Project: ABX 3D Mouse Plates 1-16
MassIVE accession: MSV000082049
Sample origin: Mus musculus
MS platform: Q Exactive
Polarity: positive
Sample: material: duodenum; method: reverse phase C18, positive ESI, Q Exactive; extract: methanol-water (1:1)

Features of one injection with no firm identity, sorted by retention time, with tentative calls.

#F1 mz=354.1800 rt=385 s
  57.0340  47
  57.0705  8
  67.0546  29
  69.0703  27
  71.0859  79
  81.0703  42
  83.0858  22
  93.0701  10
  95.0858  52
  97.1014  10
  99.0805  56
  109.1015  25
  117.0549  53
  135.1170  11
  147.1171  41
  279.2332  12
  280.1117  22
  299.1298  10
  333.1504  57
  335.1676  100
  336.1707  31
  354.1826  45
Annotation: Small ions: 147.1171 C11H15+, 135.1170 C10H15+, 117.0549 C5H9O3+, 109.1015 C8H13+, 99.0805 C6H11O+, 97.1014 C7H13+, 95.0858 C7H11+, 93.0701 C7H9+, 83.0858 C6H11+, 81.0703 C6H9+, 71.0859 C5H11+, 69.0703 C5H9+, 67.0546 C5H7+, 57.0705 C4H9+, 57.0340 C3H5O+. No formula scored well. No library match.

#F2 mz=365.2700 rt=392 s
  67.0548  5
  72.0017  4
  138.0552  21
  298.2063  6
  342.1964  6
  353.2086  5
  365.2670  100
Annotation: Best ion formula, uncertain: C22H37O4+. A better scan would help confirm this.

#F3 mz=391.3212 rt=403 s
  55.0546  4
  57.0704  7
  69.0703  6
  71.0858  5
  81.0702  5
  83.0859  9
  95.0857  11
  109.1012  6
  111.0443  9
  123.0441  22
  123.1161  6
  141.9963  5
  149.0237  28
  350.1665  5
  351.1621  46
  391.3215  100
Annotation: Ion formula C25H43O3+; adduct and structure open. A better scan would help confirm this.
Candidates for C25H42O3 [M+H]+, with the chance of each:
  1-(3,5-dihydroxyphenyl)nonadecan-2-one, CCCCCCCCCCCCCCCCCC(=O)Cc1cc(O)cc(O)c1 8%
  OCCCCCCCCCCC=CCCCCCCCc1cc(O)cc(O)c1 (in silico) 3%
  none of these 89%
Peaks:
  391.3215 precursor
  123.1161 C9H15+
  123.0441 C7H7O2+
  111.0443 C6H7O2+
  109.1012 C8H13+
  95.0857 C7H11+
  83.0859 C6H11+
  81.0702 C6H9+
  71.0858 C5H11+
  69.0703 C5H9+
  57.0704 C4H9+
  55.0546 C4H7+

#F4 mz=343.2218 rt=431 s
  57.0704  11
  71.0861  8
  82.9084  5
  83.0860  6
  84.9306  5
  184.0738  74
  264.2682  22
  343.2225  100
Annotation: Small ions: 83.0860 C6H11+, 71.0861 C5H11+, 57.0704 C4H9+. No formula scored well. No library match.

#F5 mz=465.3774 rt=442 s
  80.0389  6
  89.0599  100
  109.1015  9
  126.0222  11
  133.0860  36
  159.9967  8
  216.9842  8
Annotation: Best ion formula, uncertain: C25H53O7+.
Candidates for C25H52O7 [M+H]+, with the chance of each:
  CCCCCCCCCCCCCOCCOCCOCCOCCOCCOCCO 16%
  none of these 84%
Peaks:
  109.1015 C8H13+
